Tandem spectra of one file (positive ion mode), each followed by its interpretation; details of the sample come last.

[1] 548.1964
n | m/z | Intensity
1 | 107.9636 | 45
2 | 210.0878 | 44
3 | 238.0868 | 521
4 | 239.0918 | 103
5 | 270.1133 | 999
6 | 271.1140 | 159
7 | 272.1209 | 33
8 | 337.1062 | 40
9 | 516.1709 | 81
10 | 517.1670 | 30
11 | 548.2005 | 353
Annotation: Not annotated. Retention time: 3.0 min.

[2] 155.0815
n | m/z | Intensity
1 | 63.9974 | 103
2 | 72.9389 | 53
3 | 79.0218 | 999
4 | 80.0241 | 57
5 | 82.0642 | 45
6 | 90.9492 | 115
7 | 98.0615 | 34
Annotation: Ion C7H11N2O2+, likely [M+H]+ of C7H10N2O2; structure open. Some main peaks are unassigned, so the spectrum may be mixed. Retention time: 2.2 min.

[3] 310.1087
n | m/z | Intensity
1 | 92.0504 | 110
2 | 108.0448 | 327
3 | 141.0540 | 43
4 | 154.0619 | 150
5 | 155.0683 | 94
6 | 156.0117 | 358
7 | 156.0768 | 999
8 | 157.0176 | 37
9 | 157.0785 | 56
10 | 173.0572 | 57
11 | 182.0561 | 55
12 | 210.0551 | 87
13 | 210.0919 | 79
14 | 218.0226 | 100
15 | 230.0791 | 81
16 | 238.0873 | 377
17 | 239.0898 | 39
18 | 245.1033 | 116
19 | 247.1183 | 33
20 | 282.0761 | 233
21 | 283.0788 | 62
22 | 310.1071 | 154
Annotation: Neutral losses: C2H4 to 282.0761. Small ions: 92.0504 C6H6N+. Retention time: 3.3 min.

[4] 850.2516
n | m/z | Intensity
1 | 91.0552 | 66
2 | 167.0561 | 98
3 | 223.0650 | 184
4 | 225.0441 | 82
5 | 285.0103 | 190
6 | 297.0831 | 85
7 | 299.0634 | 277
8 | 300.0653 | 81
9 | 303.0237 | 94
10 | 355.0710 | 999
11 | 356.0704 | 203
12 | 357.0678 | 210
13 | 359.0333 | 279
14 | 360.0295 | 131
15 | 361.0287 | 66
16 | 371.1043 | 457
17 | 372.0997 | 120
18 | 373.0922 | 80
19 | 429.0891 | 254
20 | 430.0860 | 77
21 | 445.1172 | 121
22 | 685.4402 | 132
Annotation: Likely siloxane background ion. Retention time: 7.6 min.

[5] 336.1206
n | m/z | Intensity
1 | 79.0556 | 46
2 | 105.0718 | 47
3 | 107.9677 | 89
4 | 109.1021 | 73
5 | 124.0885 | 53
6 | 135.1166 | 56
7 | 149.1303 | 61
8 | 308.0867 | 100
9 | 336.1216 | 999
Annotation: Ion formula C18H19NNaO4+; adduct and structure open. Another ion of the same compound would help confirm this. Retention time: 5.1 min.

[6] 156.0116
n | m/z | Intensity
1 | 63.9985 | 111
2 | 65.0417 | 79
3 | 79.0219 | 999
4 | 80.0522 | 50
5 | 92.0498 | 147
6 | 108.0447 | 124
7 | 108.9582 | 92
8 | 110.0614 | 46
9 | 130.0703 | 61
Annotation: Ion formula C6H6NO2S+; adduct and structure open. Some main peaks are unassigned, so the spectrum may be mixed. Retention time: 2.8 min.

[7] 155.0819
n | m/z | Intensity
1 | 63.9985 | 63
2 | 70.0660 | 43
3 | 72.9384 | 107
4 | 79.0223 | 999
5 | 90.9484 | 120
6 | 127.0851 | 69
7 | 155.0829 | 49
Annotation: Ion C7H11N2O2+, likely [M+H]+ of C7H10N2O2; structure open. Some main peaks are unassigned, so the spectrum may be mixed. Retention time: 3.4 min.

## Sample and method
Acquired on: impact HD
Run type: pooled QC
Study: Human Gut Bacteria Pilot Biotransformation 48h
